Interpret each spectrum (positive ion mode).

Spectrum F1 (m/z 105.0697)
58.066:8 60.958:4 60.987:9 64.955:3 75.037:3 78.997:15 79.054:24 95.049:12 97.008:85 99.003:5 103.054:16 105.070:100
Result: Composition C8H9+; not identified further. Elutes at 301 s.

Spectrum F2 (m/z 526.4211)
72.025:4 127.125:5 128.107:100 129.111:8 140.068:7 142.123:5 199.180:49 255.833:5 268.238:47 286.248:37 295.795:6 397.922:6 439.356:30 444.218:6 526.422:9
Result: Likely formula C29H55N3O5 ([M+H]+, ion C29H56N3O5+). Class: Fatty Acyls. Elutes at 314 s.
Fragment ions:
  526.422 C29H56N3O5+ precursor
  439.356 C28H45N3O+•
  286.248 C15H32N3O2+
  268.238 C15H30N3O+
  199.180 C11H23N2O+
  142.123 C8H16NO+
  128.107 C7H14NO+

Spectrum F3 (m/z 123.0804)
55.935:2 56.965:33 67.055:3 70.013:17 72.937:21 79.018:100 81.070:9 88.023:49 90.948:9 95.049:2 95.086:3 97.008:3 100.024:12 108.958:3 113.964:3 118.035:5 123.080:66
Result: Likely formula C8H10O ([M+H]+, ion C8H11O+). Elutes at 299 s.

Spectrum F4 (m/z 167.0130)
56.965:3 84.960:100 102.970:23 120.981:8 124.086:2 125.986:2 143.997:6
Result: Reads as inorganic or metal-containing ion. Elutes at 319 s.

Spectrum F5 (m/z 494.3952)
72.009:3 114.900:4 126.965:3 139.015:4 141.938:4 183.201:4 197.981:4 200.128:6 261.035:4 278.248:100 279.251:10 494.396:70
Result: Ion formula probably C28H52N3O4+. Another ion of the same compound would help confirm this. Elutes at 301 s.
Fragment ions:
  494.396 C28H52N3O4+ precursor
  278.248 C18H32NO+
  200.128 C10H18NO3+
  139.015 C5H3N2O3+

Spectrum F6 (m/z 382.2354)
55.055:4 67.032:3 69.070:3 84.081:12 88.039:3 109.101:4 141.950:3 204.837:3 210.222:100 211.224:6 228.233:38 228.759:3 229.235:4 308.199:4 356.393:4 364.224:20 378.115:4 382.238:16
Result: Ion formula probably C17H37NO6P+. Elutes at 311 s.
Fragment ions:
  382.238 C17H37NO6P+ precursor
  364.224 C17H35NO5P+ (loss of H2O)
  308.199 C14H31NO4P+ (loss of C3H6O2)
  228.233 C14H30NO+ (loss of C3H7O5P)
  210.222 C14H28N+ (loss of C3H9O6P)
  109.101 C8H13+
  84.081 C5H10N+

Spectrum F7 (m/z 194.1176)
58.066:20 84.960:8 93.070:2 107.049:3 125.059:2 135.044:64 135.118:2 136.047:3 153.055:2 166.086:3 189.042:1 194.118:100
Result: Tentatively (4-carboxyphenyl)methyl-trimethylazanium, C[N+](C)(C)Cc1ccc(C(=O)O)cc1 (C11H16NO2, [M]+). Elutes at 311 s.
Candidates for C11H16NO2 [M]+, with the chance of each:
  (4-carboxyphenyl)methyl-trimethylazanium, C[N+](C)(C)Cc1ccc(C(=O)O)cc1, p=56%
  (3-carboxyphenyl)methyl-trimethylazanium, C[N+](C)(C)Cc1cccc(C(=O)O)c1, p=6%
  other, p=38%
Fragment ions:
  194.118 C11H16NO2+ precursor
  166.086 C9H12NO2+ (loss of C2H4)
  135.044 C8H7O2+ (loss of C3H9N)
  107.049 C7H7O+ (loss of C4H9NO)
  58.066 C3H8N+ (loss of C8H8O2)

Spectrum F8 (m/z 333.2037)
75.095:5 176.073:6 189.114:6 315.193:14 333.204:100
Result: Ion formula probably C18H30NaO4+. A better scan would help confirm this. Elutes at 311 s.

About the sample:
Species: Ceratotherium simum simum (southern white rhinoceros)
Instrument: Q Exactive
Sample: health: healthy; sex: female; method: C18 reverse phase, positive ESI, Q Exactive; material: feces; latitude and longitude as deposited: 32.88 N, 117.23 W; extract: methanol-water (1:1); setting: zoo
Data set: SD Zoo - Rhino fecal samples 2019
